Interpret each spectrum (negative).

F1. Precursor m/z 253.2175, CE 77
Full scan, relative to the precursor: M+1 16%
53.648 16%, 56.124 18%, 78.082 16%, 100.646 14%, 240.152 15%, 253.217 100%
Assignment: The ion is C16H29O2-. This scan alone may not settle the call. RT 16.1 min.

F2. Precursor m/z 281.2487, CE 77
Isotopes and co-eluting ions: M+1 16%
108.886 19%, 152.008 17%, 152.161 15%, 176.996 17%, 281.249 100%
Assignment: Best ion formula, uncertain: C18H33O2-. This scan alone may not settle the call. RT 16.1 min.

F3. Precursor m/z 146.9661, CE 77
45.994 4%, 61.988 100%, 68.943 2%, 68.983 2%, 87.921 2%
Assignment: Reads as inorganic or metal-containing ion. This scan alone may not settle the call. Estimated probability 0.78. RT 16.1 min.

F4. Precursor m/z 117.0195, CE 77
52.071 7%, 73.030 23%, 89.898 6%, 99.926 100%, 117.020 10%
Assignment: The ion is C4H5O4-. The spectrum may be mixed. RT 16.0 min.

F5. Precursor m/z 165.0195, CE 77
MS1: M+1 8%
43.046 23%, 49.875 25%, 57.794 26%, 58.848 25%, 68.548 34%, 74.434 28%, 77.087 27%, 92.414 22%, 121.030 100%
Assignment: Best ion formula, uncertain: C8H5O4-. Much of the strong signal is not assigned to this ion. RT 16.1 min.

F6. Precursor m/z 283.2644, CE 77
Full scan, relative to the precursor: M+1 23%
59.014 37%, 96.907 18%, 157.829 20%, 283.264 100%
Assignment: The ion is C18H35O2-. This scan alone may not settle the call. RT 16.1 min.

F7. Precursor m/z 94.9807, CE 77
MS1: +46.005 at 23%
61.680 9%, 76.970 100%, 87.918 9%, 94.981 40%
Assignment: The ion is CH3O3S-. This scan alone may not settle the call. Estimated probability 0.98. RT 16.0 min.
Fragment ions: 94.981 precursor; 76.970 CHO2S- (loss of H2O)
Ranked candidates for CH4O3S [M-H]-: Methanesulfonic acid, CS(=O)(=O)O, p=22%; C=S(=O)(O)O, p=6%; hydroxymethanesulfinic acid, O=S(O)CO, p=3%; not listed, p=69%

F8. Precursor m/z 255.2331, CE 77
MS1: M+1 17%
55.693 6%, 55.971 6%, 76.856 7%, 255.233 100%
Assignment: The ion is C16H31O2-. This scan alone may not settle the call. RT 16.1 min.

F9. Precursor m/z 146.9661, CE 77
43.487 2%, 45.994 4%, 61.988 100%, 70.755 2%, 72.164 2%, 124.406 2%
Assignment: Reads as inorganic or metal-containing ion. This scan alone may not settle the call. Estimated probability 0.78. RT 16.0 min.

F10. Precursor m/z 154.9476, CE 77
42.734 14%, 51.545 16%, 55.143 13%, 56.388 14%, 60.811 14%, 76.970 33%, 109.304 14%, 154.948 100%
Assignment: Best ion formula, uncertain: C2H3O4S2-. This scan alone may not settle the call. The spectrum may be mixed. RT 16.1 min.

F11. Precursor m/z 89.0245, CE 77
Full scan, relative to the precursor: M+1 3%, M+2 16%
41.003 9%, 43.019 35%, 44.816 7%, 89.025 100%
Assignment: The ion is C3H5O3-. Estimated probability 1.00. RT 16.0 min.
Fragment ions: 89.025 precursor; 43.019 C2H3O- (loss of CH2O2); 41.003 C2HO- (loss of CH4O2)

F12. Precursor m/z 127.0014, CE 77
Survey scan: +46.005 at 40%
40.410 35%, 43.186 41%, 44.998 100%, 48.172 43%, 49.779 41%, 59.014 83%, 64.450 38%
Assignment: Probably not a sample metabolite as such: salt cluster ion, C3H4O4Na-. Estimated probability 0.97. RT 16.0 min.

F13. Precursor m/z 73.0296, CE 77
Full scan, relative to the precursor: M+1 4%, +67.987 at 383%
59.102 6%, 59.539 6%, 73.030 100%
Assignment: The ion is C3H5O2-. This scan alone may not settle the call. RT 16.0 min.

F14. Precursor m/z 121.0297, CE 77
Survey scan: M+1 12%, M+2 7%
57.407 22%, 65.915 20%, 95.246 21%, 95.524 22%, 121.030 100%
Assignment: The ion is C7H5O2-. This scan alone may not settle the call. RT 16.1 min.

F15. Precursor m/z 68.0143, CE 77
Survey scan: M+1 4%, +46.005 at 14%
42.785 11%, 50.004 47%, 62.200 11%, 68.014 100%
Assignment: C3H2NO-; most likely C3H3NO as [M-H]-. No structure assigned. This scan alone may not settle the call. Estimated probability 0.85. RT 16.1 min.
Fragment ions: 68.014 precursor; 50.004 C3N- (loss of H2O)
Ranked candidates for C3H3NO [M-H]-: 2-aminocycloprop-2-en-1-one, Nc1cc1=O, p=11%; Propiolamide, C#CC(N)=O, p=4%; 1-azabicyclo[1.1.0]butan-2-one, O=C1C2CN12, p=3%; not listed, p=82%

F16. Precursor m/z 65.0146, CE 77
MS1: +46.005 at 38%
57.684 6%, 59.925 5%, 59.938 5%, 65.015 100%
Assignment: The ion is C3HN2-. This scan alone may not settle the call. RT 16.1 min.

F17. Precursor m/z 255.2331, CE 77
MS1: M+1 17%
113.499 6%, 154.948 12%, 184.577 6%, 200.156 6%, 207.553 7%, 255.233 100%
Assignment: The ion is C16H31O2-. This scan alone may not settle the call. RT 16.0 min.

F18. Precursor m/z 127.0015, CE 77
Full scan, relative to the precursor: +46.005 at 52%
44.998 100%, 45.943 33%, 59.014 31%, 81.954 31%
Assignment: Probably not a sample metabolite as such: salt cluster ion, C3H4O4Na-. Estimated probability 0.96. RT 16.1 min.

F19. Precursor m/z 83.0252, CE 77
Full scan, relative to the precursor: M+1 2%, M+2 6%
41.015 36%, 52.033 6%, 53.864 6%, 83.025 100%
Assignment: C3H3N2O-; most likely C3H4N2O as [M-H]-. No structure assigned. This scan alone may not settle the call. Estimated probability 0.73. RT 16.0 min.
Ranked candidates for C3H4N2O [M-H]-: 1,3-Dihydroimidazol-2-one, O=c1[nH]cc[nH]1, p=26%; Cyanoacetamide, N#CCC(N)=O, p=3%; not listed, p=71%

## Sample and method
Acquired on: Thermo Orbitrap Exploris 240
Run type: blank
Sample metadata: material: Bacterial cells
Title: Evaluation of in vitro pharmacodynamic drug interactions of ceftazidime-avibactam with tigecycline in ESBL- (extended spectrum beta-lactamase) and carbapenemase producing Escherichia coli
